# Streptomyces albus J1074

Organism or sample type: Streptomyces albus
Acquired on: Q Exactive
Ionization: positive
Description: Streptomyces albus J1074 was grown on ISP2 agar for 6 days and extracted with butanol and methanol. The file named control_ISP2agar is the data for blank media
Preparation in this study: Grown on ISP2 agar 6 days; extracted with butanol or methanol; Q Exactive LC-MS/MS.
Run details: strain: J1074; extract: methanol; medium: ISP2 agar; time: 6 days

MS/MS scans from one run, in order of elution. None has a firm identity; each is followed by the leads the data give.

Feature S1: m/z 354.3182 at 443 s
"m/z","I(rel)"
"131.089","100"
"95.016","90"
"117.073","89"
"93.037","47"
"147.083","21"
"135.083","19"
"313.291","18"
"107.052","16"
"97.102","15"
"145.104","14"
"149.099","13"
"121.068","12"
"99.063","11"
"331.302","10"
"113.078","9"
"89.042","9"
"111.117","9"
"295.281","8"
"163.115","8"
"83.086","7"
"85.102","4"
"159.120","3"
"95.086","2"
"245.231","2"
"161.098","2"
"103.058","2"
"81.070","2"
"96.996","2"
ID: Low-mass fragments fit 111.117 C8H15+, 97.102 C7H13+, 83.086 C6H11+.

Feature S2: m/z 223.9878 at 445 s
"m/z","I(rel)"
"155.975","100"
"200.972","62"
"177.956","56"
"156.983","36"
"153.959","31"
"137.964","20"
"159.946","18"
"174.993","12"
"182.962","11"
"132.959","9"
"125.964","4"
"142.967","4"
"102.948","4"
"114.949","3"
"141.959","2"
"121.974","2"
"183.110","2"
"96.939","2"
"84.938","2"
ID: Reads as inorganic or metal-containing ion. Estimated probability 0.80.

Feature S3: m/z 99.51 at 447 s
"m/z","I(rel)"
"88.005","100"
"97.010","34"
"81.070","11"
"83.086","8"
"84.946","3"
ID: No annotation.

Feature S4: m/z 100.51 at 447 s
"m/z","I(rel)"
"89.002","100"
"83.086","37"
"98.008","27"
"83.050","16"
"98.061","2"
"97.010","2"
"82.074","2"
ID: Not annotated.

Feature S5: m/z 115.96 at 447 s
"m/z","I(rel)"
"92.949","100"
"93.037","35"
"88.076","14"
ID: Reads as inorganic or metal-containing ion. This scan alone may not settle the call. Estimated probability 0.76.

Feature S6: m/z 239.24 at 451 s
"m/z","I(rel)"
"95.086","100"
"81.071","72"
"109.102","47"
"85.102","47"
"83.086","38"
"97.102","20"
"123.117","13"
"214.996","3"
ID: Not annotated.

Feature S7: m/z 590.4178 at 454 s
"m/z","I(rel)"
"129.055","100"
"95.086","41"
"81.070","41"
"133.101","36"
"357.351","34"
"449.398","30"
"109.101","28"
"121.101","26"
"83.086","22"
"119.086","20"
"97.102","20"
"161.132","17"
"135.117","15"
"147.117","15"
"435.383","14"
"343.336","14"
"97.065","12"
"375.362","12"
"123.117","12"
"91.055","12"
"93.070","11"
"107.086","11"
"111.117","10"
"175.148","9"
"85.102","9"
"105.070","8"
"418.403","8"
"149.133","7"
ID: Low-mass fragments fit 161.132 C12H17+, 149.133 C11H17+, 147.117 C11H15+, 135.117 C10H15+, 133.101 C10H13+, 123.117 C9H15+, 121.101 C9H13+, 119.086 C9H11+, 111.117 C8H15+, 109.101 C8H13+, 107.086 C8H11+, 105.070 C8H9+, 97.102 C7H13+, 97.065 C6H9O+, 95.086 C7H11+, 93.070 C7H9+, 91.055 C7H7+, 85.102 C6H13+, 83.086 C6H11+, 81.070 C6H9+.

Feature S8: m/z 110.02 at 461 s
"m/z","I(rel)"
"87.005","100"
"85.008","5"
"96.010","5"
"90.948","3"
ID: Probably not a sample metabolite as such: magnesium adduct ion, MgC2H4N3O+. This scan alone may not settle the call. Estimated probability 0.90.

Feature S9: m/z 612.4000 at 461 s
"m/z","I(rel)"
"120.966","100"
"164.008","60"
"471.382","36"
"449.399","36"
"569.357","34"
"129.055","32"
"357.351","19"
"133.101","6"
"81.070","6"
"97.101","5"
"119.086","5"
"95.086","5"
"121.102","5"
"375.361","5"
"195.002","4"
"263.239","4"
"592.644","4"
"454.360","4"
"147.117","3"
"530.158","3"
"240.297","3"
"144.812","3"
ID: Low-mass fragments fit 133.101 C10H13+, 97.101 C7H13+, 81.070 C6H9+.

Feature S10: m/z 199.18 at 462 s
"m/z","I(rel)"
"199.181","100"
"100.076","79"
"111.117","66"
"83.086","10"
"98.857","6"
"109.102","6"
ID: Low-mass fragments fit 111.117 C8H15+, 109.102 C8H13+, 100.076 C5H10NO+, 83.086 C6H11+.

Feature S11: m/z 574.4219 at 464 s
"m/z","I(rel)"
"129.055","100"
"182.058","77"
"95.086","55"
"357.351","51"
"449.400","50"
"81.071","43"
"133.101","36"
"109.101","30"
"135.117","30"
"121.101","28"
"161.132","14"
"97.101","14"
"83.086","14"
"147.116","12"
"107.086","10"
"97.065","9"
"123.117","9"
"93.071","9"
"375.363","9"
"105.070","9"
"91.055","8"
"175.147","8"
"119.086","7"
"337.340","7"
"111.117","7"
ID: Low-mass fragments fit 161.132 C12H17+, 147.116 C11H15+, 135.117 C10H15+, 133.101 C10H13+, 123.117 C9H15+, 121.101 C9H13+, 119.086 C9H11+, 111.117 C8H15+, 109.101 C8H13+, 107.086 C8H11+, 105.070 C8H9+, 97.101 C7H13+, 95.086 C7H11+, 93.071 C7H9+, 91.055 C7H7+, 83.086 C6H11+, 81.071 C6H9+.

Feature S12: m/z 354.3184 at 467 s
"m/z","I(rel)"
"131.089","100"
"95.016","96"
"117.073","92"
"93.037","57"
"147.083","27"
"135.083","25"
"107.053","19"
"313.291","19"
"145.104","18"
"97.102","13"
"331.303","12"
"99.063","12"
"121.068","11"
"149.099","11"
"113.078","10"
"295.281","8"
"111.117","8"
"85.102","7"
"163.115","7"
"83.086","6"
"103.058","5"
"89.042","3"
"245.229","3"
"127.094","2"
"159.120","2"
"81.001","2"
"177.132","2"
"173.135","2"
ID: Low-mass fragments fit 111.117 C8H15+, 97.102 C7H13+, 85.102 C6H13+, 83.086 C6H11+.

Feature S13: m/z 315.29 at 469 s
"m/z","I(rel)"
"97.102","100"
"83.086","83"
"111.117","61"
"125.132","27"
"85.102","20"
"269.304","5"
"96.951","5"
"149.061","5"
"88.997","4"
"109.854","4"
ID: Low-mass fragments fit 125.132 C9H17+, 111.117 C8H15+, 97.102 C7H13+, 85.102 C6H13+, 83.086 C6H11+.

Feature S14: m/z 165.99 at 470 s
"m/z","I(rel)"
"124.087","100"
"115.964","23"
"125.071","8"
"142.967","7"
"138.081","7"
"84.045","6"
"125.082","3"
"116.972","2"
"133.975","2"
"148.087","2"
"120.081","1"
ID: Unassigned.

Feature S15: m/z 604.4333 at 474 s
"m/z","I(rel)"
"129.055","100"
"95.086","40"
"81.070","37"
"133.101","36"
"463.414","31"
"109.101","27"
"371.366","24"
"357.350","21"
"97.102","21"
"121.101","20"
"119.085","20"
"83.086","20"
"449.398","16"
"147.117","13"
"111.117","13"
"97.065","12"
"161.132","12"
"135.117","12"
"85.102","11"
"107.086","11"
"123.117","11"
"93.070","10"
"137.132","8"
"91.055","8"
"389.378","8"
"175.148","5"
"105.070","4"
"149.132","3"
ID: Low-mass fragments fit 161.132 C12H17+, 147.117 C11H15+, 137.132 C10H17+, 135.117 C10H15+, 133.101 C10H13+, 123.117 C9H15+, 121.101 C9H13+, 119.085 C9H11+, 111.117 C8H15+, 109.101 C8H13+, 107.086 C8H11+, 97.102 C7H13+, 97.065 C6H9O+, 95.086 C7H11+, 93.070 C7H9+, 91.055 C7H7+, 85.102 C6H13+, 83.086 C6H11+, 81.070 C6H9+.

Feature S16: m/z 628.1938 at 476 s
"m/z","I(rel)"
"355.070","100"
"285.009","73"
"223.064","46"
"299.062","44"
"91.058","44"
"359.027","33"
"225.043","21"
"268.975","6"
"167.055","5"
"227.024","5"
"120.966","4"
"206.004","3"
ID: Reads as siloxane background ion. Estimated probability 0.95.

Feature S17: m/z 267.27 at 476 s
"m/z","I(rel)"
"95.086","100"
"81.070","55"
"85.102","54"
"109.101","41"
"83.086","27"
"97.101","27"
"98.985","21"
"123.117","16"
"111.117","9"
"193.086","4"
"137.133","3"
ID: Low-mass fragments fit 123.117 C9H15+, 111.117 C8H15+, 109.101 C8H13+, 97.101 C7H13+, 95.086 C7H11+, 85.102 C6H13+, 83.086 C6H11+, 81.070 C6H9+.

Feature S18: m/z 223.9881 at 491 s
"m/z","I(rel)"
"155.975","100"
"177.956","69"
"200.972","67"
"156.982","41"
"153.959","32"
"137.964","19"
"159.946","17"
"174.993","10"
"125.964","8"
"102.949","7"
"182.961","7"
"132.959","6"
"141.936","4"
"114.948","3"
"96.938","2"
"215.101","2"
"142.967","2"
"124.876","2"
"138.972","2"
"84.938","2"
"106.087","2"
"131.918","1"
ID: Reads as inorganic or metal-containing ion. Estimated probability 0.80.

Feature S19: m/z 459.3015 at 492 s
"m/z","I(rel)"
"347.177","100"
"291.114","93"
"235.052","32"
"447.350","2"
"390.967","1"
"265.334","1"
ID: No confident match or formula.
